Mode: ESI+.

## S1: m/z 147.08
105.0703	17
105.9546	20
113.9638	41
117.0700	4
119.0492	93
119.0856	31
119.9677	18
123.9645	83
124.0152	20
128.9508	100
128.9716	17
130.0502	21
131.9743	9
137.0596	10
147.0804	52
By mass alone: 119.0856 C9H11+, 105.0703 C8H9+. It comes off at 0.5 min.

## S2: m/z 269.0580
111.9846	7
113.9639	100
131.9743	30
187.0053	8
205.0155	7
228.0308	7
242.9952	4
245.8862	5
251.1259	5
No confident match or formula. It comes off at 0.6 min.

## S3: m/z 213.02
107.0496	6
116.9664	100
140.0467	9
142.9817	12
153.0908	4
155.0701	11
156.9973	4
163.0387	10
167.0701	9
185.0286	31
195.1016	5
Unassigned. It comes off at 1.0 min.

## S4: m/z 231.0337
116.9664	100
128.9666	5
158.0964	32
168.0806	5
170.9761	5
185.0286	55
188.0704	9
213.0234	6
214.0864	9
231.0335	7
Unassigned. It comes off at 1.1 min.

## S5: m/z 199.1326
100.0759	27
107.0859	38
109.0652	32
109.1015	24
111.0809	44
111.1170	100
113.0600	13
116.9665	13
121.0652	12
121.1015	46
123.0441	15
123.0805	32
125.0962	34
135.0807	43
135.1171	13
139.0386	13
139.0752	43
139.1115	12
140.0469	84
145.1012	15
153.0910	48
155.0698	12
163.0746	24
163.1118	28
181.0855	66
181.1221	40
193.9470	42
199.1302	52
By mass alone: 139.1115 C9H15O+, 135.1171 C10H15+, 125.0962 C8H13O+, 123.0805 C8H11O+, 113.0600 C6H9O2+, 111.1170 C8H15+, 111.0809 C7H11O+, 109.1015 C8H13+, 109.0652 C7H9O+, 107.0859 C8H11+. It comes off at 1.8 min.

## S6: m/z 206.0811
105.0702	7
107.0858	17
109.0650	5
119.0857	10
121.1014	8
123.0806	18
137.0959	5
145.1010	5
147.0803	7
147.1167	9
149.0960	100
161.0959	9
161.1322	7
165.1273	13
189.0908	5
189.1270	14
By mass alone: 123.0806 C8H11O+, 119.0857 C9H11+, 107.0858 C8H11+, 105.0702 C8H9+. It comes off at 2.0 min.

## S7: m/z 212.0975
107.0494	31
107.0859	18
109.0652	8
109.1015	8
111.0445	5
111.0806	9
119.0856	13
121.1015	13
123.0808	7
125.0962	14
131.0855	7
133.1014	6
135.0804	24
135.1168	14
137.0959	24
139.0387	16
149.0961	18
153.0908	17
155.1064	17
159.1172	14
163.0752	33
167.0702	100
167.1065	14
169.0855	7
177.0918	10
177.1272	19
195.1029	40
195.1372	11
By mass alone: 149.0961 C10H13O+, 137.0959 C9H13O+, 135.1168 C10H15+, 135.0804 C9H11O+, 133.1014 C10H13+. It comes off at 2.1 min.

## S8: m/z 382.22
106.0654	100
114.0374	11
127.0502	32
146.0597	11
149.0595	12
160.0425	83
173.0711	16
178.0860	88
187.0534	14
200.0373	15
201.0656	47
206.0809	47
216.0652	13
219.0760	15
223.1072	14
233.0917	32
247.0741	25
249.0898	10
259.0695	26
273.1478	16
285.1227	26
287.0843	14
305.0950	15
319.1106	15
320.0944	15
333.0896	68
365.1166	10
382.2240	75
By mass alone: 127.0502 C5H7N2O2+, 106.0654 C7H8N+. It comes off at 2.3 min.

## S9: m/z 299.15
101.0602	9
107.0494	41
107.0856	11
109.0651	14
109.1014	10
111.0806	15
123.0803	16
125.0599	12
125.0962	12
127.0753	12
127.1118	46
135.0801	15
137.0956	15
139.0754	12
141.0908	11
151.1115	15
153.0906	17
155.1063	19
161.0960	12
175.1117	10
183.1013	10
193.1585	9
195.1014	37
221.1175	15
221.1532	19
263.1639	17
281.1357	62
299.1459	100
By mass alone: 151.1115 C10H15O+, 141.0908 C8H13O2+, 127.1118 C8H15O+, 127.0753 C7H11O2+, 125.0962 C8H13O+, 125.0599 C7H9O2+, 123.0803 C8H11O+, 111.0806 C7H11O+, 109.1014 C8H13+, 109.0651 C7H9O+, 107.0856 C8H11+, 107.0494 C7H7O+, 101.0602 C5H9O2+. It comes off at 2.4 min.

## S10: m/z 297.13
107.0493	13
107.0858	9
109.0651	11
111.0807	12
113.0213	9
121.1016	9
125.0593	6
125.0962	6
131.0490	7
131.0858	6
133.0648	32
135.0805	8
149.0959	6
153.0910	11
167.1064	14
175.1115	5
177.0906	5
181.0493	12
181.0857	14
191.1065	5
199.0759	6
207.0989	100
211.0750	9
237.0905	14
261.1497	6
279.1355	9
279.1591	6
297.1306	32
By mass alone: 135.0805 C9H11O+, 131.0858 C10H11+, 125.0962 C8H13O+, 111.0807 C7H11O+, 109.0651 C7H9O+, 107.0858 C8H11+, 107.0493 C7H7O+. It comes off at 2.4 min.

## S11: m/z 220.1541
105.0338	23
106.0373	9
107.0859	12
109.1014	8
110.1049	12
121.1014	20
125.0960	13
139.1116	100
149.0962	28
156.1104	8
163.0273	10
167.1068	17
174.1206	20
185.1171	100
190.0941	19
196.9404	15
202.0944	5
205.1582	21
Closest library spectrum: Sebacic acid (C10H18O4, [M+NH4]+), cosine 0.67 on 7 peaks; too weak to name it. It comes off at 2.5 min.

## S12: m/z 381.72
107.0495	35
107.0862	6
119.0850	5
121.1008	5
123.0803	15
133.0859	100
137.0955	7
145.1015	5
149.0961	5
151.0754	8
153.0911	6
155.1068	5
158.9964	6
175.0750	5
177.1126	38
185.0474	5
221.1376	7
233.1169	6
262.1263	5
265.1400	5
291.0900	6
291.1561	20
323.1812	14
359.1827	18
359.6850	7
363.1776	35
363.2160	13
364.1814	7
By mass alone: 145.1015 C11H13+, 133.0859 C6H13O3+, 123.0803 C8H11O+, 107.0862 C8H11+, 107.0495 C7H7O+. Often a marker: 133.0859 (polyethylene glycol unit); isomers are possible. It comes off at 2.9 min.

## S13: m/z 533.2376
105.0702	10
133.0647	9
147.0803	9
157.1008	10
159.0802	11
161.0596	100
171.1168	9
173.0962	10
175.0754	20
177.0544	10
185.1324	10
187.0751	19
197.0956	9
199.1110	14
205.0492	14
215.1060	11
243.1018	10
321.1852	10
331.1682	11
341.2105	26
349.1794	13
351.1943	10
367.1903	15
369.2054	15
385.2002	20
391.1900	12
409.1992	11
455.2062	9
By mass alone: 171.1168 C13H15+, 157.1008 C12H13+, 105.0702 C8H9+. It comes off at 3.0 min.

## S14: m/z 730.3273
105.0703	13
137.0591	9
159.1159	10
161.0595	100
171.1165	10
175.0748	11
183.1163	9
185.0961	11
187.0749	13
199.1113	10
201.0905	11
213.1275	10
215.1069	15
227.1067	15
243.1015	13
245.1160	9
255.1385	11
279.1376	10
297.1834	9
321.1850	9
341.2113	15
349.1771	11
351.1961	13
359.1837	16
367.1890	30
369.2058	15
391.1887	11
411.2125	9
By mass alone: 171.1165 C13H15+, 105.0703 C8H9+. It comes off at 3.0 min.

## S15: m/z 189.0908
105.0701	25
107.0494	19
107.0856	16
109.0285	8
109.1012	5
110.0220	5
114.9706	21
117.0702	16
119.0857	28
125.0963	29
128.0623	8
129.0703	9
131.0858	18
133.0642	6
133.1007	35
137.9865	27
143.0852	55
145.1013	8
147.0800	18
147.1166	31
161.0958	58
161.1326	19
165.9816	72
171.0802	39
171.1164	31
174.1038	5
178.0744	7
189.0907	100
By mass alone: 145.1013 C11H13+, 143.0852 C11H11+, 133.1007 C10H13+, 131.0858 C10H11+, 129.0703 C10H9+, 125.0963 C8H13O+, 119.0857 C9H11+, 117.0702 C9H9+, 109.1012 C8H13+, 109.0285 C6H5O2+, 107.0856 C8H11+, 107.0494 C7H7O+, 105.0701 C8H9+. It comes off at 3.2 min.

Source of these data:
The study covers: Homo sapiens, Felis catus
Acquired on: qExactive
Method: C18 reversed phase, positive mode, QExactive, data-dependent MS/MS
Extract: 70% methanol swab extract
Study: Fermentation Festival Samples GNPS
Repository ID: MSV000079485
